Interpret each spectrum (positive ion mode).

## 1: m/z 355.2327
59.0496 / 22 C3H7O+
87.0440 / 6 C4H7O2+
89.0597 / 100 C4H9O2+
101.0597 / 4
103.0753 / 13 C5H11O2+
133.0859 / 37 C6H13O3+
147.1016 / 12 C7H15O3+
177.1124 / 7 C8H17O4+
191.1282 / 4
ID: Tentatively COCCOCCOCCOCCOCCOCCOCCCO or a related isomer (C16H34O8, [M+H]+). Likely class: Organooxygen compounds. Observed at 2.8 min.
Ranked candidates for C16H34O8 [M+H]+: COCCOCCOCCOCCOCCOCCOCCOC: 23%; COCCOCCOCCOCCOCCOCCOCCCO: 5%; none of these: 72%

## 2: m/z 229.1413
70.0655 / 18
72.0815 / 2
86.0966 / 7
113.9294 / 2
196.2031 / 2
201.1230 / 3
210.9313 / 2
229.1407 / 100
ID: Low-mass fragments fit 86.0966 C5H12N+, 70.0655 C4H8N+. Observed at 2.8 min.

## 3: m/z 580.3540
70.0654 / 8
73.0287 / 5 C3H5O2+
86.0966 / 6
87.0441 / 100 C4H7O2+
88.8617 / 4
89.0598 / 40 C4H9O2+
97.0648 / 4 C6H9O+
113.0596 / 26 C6H9O2+
131.0703 / 10 C6H11O3+
133.0860 / 26 C6H13O3+
219.7953 / 4
331.2368 / 5
ID: Tentative composition C24H54NO14+. Likely class: Organooxygen compounds. Observed at 2.9 min.
Ranked candidates for C24H50O14 [M+NH4]+: OCCOCCOCCOCCOCCOCCOCCOCCOCCOCCOCCOCCOO: 20%; OCCOCCOCCOCCOCCOCCOOCCOCCOCCOCCOCCOCCO: 4%; none of these: 76%

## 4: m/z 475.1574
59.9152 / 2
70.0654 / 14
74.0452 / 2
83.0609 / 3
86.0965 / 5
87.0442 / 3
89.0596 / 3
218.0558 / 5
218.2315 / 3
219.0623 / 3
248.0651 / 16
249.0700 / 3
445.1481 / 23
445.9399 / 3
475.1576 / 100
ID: Losses from the precursor: CH2O to 445.1481. Low-mass fragments fit 89.0596 C4H9O2+, 87.0442 C4H7O2+, 86.0965 C5H12N+, 83.0609 C4H7N2+, 70.0654 C4H8N+. Observed at 2.9 min.

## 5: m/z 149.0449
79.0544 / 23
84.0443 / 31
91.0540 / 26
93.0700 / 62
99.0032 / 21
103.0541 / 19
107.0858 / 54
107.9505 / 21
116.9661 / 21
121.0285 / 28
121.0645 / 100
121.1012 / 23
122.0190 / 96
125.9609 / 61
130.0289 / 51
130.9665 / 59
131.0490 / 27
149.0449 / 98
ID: Low-mass fragments fit 84.0443 C4H6NO+, 79.0544 C6H7+. Observed at 2.9 min.

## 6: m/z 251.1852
57.0339 / 5 C3H5O+
57.9219 / 3
59.0496 / 100 C3H7O+
79.9646 / 2
117.0909 / 16 C6H13O2+
131.0597 / 3
191.0688 / 4
ID: [M+H]+ of C12H26O5; best candidate, uncertain: Tetrapropylene glycol, CC(O)COC(C)COC(C)COC(C)CO. Likely class: Organooxygen compounds. Observed at 2.9 min.
Ranked candidates for C12H26O5 [M+H]+: Tetrapropylene glycol, CC(O)COC(C)COC(C)COC(C)CO: 53%; CC(O)COCC(C)OC(C)COCC(C)O: 7%; 1-[2-[2-(2-hydroxypropoxy)propoxy]propoxy]propan-2-ol, CC(O)COCC(C)OCC(C)OCC(C)O: 6%; 3-[3-[3-(3-hydroxypropoxy)propoxy]propoxy]propan-1-ol, OCCCOCCCOCCCOCCCO: 4%; none of these: 30%

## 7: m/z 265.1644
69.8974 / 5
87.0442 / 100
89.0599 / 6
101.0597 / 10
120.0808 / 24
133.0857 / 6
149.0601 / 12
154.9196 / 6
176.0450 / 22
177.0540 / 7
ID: Candidate ion formulas, none certain: C12H25O6+ (56% of fragment height). If right, neutral C12H24O6, [M+H]+. Assuming C12H25O6+: peaks explained: 149.0601 C9H9O2+, 133.0857 C6H13O3+, 101.0597 C5H9O2+, 89.0599 C4H9O2+, 87.0442 C4H7O2+. Observed at 2.9 min.

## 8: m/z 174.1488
56.9654 / 16
59.0496 / 100 C3H7O+
69.0701 / 13 C5H9+
88.0212 / 8
91.0541 / 14 C7H7+ (loss of C2H13NO2)
128.1436 / 86 C8H18N+ (loss of CH2O2)
132.0809 / 32
146.0606 / 9
151.9378 / 11
ID: C9H20NO2+; most likely C9H19NO2 as [M+H]+. No structure assigned. Likely class: Carboxylic acids and derivatives. Observed at 2.9 min.

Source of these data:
Species: Homo sapiens
Acquired on: Q Exactive
Extract: 80% methanol
Material: saliva
Time: 10:00 h
Project: SEED - Saliva Dataset
